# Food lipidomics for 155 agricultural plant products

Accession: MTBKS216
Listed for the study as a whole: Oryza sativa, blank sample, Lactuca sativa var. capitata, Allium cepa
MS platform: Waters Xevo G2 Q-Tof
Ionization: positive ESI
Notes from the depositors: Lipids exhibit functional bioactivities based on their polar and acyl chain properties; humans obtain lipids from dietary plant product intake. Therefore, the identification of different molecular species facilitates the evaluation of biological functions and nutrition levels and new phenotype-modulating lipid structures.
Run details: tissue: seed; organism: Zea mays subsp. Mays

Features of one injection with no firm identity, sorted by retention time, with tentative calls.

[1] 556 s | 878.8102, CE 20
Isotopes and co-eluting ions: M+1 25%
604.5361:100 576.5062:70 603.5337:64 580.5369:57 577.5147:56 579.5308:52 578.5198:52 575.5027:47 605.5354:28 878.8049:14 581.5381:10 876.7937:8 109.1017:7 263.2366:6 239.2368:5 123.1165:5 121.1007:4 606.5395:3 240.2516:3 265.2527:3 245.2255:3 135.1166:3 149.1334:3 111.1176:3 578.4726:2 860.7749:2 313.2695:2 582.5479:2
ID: Ion formula C55H106NO6+; adduct and structure open. The selected precursor is its M+2 isotope peak.

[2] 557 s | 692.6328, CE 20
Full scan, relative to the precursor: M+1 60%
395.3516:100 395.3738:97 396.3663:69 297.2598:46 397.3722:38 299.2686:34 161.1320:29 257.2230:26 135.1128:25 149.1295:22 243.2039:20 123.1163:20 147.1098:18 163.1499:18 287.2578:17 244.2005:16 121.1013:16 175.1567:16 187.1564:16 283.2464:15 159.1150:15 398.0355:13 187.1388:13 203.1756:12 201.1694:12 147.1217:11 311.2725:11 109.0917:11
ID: Ion formula C47H82NO2+; adduct and structure open. This scan alone may not settle the call.

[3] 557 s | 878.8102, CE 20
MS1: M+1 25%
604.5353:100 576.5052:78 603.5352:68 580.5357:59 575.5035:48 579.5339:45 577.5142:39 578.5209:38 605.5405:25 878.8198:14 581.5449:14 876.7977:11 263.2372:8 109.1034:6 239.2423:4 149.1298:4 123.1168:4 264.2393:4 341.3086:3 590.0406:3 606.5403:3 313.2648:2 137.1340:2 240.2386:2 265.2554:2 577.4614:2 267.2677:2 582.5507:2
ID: Ion formula C55H106NO6+; adduct and structure open. The selected precursor is its M+2 isotope peak.

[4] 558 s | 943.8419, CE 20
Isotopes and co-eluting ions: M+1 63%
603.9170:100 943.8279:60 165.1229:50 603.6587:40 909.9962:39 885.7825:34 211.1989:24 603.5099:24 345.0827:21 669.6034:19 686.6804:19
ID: Ion formula C59H111N2O6+; adduct and structure open. This ion alone may not settle the call. Estimated probability 0.98.
Peaks: 885.7825 = C56H103NO6+• | 686.6804 = C46H88NO2+ | 669.6034 = C41H81O6+ | 603.6587 = C41H83N2+ | 603.5099 = C37H67N2O4+ | 165.1229 = C6H17N2O3+

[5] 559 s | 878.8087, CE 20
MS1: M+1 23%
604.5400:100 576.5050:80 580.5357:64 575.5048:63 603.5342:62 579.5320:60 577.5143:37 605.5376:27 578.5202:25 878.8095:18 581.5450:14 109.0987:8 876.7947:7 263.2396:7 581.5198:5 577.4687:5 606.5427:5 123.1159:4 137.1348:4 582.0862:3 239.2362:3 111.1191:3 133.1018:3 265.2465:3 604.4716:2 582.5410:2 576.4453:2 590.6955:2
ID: Ion formula C55H106NO6+; adduct and structure open. Likely class: Glycerolipids. The selected precursor is its M+2 isotope peak. Estimated probability 0.97.

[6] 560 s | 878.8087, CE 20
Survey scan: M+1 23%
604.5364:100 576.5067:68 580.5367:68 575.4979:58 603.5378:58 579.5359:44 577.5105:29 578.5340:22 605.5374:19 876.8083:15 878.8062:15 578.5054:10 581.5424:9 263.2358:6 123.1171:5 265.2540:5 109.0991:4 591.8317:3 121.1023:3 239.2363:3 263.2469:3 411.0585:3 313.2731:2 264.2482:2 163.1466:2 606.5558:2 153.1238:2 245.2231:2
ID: Ion formula C55H106NO6+; adduct and structure open. The selected precursor is its M+2 isotope peak.

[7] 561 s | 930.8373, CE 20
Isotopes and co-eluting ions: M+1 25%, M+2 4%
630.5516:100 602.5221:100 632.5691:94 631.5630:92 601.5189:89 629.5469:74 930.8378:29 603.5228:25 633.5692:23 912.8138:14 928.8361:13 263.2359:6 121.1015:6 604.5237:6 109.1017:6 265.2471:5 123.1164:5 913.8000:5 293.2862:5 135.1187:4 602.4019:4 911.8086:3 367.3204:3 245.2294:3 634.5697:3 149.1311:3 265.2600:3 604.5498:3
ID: Ion formula C59H110NO6+; adduct and structure open. The selected precursor is its M+2 isotope peak.

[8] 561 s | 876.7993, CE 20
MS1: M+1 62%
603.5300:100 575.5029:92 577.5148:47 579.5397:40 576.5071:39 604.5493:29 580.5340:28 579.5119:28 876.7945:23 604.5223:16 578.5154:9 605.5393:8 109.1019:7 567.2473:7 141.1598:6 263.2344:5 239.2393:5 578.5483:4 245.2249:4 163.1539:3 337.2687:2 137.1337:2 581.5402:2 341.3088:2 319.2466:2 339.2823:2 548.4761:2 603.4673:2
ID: Ion formula C55H106NO6+; adduct and structure open. This scan alone may not settle the call.
